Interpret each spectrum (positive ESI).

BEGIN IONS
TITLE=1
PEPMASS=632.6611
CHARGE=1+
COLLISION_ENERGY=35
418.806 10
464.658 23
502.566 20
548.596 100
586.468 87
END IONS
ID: Likely inorganic or metal-containing ion. Estimated probability 0.65. Observed at 682 s.

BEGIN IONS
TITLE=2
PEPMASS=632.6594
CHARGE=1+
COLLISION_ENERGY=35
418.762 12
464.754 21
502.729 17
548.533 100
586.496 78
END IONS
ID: Likely inorganic or metal-containing ion. Estimated probability 0.65. Observed at 685 s.

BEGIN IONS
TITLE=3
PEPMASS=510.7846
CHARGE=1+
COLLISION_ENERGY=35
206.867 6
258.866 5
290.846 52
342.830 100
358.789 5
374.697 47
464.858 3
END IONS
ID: Likely inorganic or metal-containing ion. Estimated probability 0.65. Observed at 685 s.

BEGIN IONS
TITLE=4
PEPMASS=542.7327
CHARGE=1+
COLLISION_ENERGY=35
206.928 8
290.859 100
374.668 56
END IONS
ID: Likely inorganic or metal-containing ion. Estimated probability 0.65. Observed at 688 s.

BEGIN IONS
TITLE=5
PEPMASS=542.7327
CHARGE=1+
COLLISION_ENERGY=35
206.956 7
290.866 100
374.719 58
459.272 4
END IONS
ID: Likely inorganic or metal-containing ion. Estimated probability 0.65. Observed at 690 s.

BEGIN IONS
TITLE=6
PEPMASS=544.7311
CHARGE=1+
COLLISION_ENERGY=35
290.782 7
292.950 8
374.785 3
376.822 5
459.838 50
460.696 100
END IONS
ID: Likely inorganic or metal-containing ion. Estimated probability 0.65. Observed at 691 s.

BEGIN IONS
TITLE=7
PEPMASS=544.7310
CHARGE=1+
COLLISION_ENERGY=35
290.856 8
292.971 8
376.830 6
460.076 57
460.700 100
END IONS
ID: Likely inorganic or metal-containing ion. This scan alone may not settle the call. Estimated probability 0.78. Observed at 694 s.

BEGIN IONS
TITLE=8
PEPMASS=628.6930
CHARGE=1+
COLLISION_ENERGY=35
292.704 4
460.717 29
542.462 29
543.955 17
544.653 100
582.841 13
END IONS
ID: Likely inorganic or metal-containing ion. Estimated probability 0.65. Observed at 695 s.

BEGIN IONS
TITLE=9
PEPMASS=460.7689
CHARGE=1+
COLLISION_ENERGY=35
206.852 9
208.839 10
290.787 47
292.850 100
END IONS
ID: Likely inorganic or metal-containing ion. Estimated probability 0.65. Observed at 697 s.

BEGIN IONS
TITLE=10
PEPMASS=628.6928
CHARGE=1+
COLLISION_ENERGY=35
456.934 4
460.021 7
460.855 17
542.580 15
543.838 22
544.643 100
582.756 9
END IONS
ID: Likely inorganic or metal-containing ion. Estimated probability 0.65. Observed at 697 s.

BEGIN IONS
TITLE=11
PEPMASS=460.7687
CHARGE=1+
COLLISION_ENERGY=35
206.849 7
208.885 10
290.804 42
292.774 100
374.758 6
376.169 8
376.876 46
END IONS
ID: Likely inorganic or metal-containing ion. Estimated probability 0.65. Observed at 698 s.

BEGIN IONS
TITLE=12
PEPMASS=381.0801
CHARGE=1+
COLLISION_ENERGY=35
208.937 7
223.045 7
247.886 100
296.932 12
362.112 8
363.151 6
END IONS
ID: Likely inorganic or metal-containing ion. Estimated probability 0.65. Observed at 702 s.

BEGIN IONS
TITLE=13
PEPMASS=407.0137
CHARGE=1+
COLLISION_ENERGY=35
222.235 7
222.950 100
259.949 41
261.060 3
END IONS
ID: Likely inorganic or metal-containing ion. Estimated probability 0.65. Observed at 707 s.

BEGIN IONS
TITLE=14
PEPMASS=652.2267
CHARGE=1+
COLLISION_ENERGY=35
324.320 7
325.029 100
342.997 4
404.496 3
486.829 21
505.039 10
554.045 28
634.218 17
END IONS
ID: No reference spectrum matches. Candidate ion formulas, none certain: C27H44NO13P2+ (50% of fragment height). Mass differences fit H2O to 634.218. Observed at 716 s.

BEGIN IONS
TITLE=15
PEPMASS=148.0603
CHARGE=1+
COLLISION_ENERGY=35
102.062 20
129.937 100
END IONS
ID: Best ion formula, uncertain: C5H10NO4+. Much of the strong signal is not assigned to this ion. The spectrum may be mixed. Observed at 718 s.

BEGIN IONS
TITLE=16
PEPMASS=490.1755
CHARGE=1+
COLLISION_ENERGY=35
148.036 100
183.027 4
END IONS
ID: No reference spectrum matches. Candidate ion formulas, none certain: C30H24N3O4+ (55% of fragment height). Observed at 719 s.

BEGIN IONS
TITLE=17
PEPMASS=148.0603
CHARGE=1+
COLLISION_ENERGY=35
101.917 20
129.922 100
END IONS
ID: Best ion formula, uncertain: C5H10NO4+. Much of the strong signal is not assigned to this ion. The spectrum may be mixed. Observed at 720 s.

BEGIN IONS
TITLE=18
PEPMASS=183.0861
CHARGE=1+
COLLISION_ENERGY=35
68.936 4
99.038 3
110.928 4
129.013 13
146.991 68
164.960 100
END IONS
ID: Best ion formula, uncertain: C6H15O6+. This scan alone may not settle the call. Much of the strong signal is not assigned to this ion. Observed at 729 s.

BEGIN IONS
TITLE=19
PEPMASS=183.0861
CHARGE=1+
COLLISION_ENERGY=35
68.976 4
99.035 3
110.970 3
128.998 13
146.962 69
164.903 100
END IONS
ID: Best ion formula, uncertain: C6H15O6+. Much of the strong signal is not assigned to this ion. Observed at 730 s.

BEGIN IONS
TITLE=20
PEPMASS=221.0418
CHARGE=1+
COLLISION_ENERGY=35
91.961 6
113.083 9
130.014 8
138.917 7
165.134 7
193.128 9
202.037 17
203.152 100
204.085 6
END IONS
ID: Best ion formula, uncertain: C6H14KO6+. Another ion of the same compound would help confirm this. Much of the strong signal is not assigned to this ion. Observed at 730 s.

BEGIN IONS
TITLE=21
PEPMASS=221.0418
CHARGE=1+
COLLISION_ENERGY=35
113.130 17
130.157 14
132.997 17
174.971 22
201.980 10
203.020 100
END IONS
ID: Best ion formula, uncertain: C6H14KO6+. Another ion of the same compound would help confirm this. Much of the strong signal is not assigned to this ion. Observed at 732 s.

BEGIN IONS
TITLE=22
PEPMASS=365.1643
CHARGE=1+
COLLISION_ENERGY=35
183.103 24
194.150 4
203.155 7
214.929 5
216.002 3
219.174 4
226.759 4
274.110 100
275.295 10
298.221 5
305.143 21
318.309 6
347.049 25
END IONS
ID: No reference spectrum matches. Candidate ion formulas, none certain: C17H25N4O3S+ (56% of fragment height). Mass differences fit C2H4O2 to 305.143. Observed at 733 s.

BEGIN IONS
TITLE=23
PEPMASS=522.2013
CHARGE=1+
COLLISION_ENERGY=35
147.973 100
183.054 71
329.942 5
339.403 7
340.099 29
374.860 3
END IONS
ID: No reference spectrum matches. No formula scored well. Observed at 736 s.

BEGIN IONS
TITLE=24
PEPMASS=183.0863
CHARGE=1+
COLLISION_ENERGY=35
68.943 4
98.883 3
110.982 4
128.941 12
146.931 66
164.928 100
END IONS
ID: Best ion formula, uncertain: C6H15O6+. This scan alone may not settle the call. Much of the strong signal is not assigned to this ion. Observed at 756 s.

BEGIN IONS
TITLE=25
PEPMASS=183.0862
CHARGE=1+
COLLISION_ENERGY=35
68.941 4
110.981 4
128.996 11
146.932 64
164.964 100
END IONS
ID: Best ion formula, uncertain: C6H15O6+. This scan alone may not settle the call. Much of the strong signal is not assigned to this ion. Observed at 758 s.

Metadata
Listed for the study as a whole: Petroselinum crispum, blank sample
Acquired on: LTQ-FT (Thermo Fisher Scientific)
Run details: cultivar: Paramount; organism: Petroselinum crispum; tissue: shoot
Dataset: LC-MS analysis of parsley
